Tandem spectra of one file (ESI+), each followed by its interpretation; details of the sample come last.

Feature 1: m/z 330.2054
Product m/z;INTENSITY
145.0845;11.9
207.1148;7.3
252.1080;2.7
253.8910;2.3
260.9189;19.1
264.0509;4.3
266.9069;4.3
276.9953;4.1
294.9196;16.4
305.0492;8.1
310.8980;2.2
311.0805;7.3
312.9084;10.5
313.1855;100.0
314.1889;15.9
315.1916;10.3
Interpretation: Tentative composition C20H28NO3+. This scan alone may not settle the call. Some main peaks are unassigned, so the spectrum may be mixed. Retention time: 114 s.

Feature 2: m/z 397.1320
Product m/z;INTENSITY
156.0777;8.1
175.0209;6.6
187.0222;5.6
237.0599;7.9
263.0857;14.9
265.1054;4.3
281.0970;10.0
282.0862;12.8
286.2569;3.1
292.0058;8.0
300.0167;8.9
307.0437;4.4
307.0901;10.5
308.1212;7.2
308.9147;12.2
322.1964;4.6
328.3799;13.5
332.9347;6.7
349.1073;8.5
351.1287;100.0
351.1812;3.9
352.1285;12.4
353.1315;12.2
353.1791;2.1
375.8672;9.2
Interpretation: Precursor loses CH2O2 to 351.1287. Ranked ion formulas (unconfirmed): C20H21N4O3S+ 0.10. Retention time: 112 s.

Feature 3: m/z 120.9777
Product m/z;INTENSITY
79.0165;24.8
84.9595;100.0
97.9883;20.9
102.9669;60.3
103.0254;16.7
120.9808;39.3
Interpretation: Likely inorganic or metal-containing ion. This scan alone may not settle the call. Retention time: 133 s.

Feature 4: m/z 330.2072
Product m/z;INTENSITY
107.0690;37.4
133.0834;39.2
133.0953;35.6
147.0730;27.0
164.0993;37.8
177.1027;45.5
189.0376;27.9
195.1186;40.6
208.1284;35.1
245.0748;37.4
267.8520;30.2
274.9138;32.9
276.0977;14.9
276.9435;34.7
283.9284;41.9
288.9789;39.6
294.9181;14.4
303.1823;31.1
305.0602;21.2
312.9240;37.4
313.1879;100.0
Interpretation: Tentative composition C20H28NO3+. This scan alone may not settle the call. Some main peaks are unassigned, so the spectrum may be mixed. Retention time: 113 s.

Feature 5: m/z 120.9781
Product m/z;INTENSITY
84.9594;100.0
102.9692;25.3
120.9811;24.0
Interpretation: Likely inorganic or metal-containing ion. This scan alone may not settle the call. Retention time: 145 s.

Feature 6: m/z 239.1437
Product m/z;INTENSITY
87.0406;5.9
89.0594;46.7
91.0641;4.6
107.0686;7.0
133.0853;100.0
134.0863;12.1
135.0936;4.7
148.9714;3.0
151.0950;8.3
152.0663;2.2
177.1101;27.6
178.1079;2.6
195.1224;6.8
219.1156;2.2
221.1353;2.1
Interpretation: Low-mass fragments fit 89.0594 C4H9O2+. Often a marker: 89.0594 (polyethylene glycol unit); isomers are possible. Retention time: 108 s.

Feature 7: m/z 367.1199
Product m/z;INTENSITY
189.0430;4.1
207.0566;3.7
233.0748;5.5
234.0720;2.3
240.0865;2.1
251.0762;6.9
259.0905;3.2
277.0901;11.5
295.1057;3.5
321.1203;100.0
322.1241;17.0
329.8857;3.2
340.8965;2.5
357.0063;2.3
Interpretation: Ranked ion formulas (unconfirmed): C20H20N2O3P+ 0.31. Retention time: 124 s.

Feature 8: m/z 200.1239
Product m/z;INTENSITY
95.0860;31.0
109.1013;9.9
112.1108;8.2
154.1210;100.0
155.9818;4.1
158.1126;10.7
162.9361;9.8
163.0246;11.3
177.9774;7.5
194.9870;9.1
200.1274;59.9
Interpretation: Precursor loses C2H2O to 158.1126. Retention time: 126 s.

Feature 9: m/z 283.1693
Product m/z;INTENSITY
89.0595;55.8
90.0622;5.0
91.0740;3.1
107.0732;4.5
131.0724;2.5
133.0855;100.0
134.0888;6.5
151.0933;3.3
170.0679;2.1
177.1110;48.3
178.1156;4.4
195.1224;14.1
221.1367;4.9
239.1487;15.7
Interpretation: Low-mass fragments fit 89.0595 C4H9O2+. Often a marker: 89.0595 (polyethylene glycol unit); isomers are possible. Ranked ion formulas (unconfirmed): C12H28O5P+ 0.43. Retention time: 126 s.

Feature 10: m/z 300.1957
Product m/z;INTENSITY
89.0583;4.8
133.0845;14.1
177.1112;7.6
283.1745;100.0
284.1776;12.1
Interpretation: Tentative composition C19H26NO2+. Some main peaks are unassigned, so the spectrum may be mixed. Retention time: 125 s.

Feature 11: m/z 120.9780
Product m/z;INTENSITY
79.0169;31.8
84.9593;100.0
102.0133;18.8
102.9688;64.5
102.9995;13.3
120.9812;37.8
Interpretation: Likely inorganic or metal-containing ion. This scan alone may not settle the call. Retention time: 129 s.

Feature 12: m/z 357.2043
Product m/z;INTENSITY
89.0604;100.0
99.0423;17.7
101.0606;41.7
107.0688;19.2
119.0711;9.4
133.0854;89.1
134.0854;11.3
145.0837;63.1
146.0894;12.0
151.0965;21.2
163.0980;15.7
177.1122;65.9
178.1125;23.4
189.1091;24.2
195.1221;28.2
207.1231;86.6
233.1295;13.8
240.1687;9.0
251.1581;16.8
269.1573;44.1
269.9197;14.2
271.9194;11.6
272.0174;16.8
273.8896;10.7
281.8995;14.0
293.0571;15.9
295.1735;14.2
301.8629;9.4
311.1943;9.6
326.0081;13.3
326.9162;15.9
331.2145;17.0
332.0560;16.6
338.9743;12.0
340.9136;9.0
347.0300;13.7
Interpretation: Low-mass fragments fit 107.0688 C4H11O3+, 89.0604 C4H9O2+. Often a marker: 89.0604 (polyethylene glycol unit); isomers are possible. Retention time: 133 s.

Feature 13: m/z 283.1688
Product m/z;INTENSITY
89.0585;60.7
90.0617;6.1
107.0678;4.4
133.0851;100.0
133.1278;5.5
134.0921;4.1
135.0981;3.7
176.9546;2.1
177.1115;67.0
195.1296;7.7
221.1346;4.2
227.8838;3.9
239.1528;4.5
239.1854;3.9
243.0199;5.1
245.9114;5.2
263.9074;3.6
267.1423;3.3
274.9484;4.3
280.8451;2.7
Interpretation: Low-mass fragments fit 89.0585 C4H9O2+. Often a marker: 89.0585 (polyethylene glycol unit); isomers are possible. Ranked ion formulas (unconfirmed): C12H28O5P+ 0.09. Retention time: 123 s.

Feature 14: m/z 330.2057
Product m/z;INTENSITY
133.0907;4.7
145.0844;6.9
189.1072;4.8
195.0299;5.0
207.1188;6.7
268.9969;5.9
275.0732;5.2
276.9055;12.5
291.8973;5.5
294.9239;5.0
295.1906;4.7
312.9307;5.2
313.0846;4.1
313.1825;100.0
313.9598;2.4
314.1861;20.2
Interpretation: Tentative composition C20H28NO3+. This scan alone may not settle the call. Retention time: 117 s.
Fragment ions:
  145.0844 C7H13O3+
  313.1825 C20H25O3+

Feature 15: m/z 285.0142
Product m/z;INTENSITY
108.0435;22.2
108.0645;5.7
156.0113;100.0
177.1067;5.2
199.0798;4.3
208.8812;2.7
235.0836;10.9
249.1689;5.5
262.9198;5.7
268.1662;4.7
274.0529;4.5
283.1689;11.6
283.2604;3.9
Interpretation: Ranked ion formulas (unconfirmed): C11H10O7P+ 0.15; C6H15KO8P+ 0.14. Retention time: 164 s.

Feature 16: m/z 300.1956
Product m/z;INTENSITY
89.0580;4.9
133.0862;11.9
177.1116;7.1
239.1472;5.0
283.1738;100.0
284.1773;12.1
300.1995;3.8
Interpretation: Tentative composition C19H26NO2+. Some main peaks are unassigned, so the spectrum may be mixed. Retention time: 123 s.

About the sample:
Organism: Homo sapiens
MS platform: maXis
Study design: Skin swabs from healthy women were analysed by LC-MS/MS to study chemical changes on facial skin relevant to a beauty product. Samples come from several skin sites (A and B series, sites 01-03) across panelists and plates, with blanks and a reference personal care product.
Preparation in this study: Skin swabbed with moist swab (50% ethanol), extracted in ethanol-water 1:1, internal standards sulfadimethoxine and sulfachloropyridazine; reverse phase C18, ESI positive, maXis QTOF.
Clinical group: healthy
Extract: ethanol-water 1:1
Method: C18 reverse phase, ESI positive, maXis
Material: facial skin swab
Dataset: Shiseido skin samples
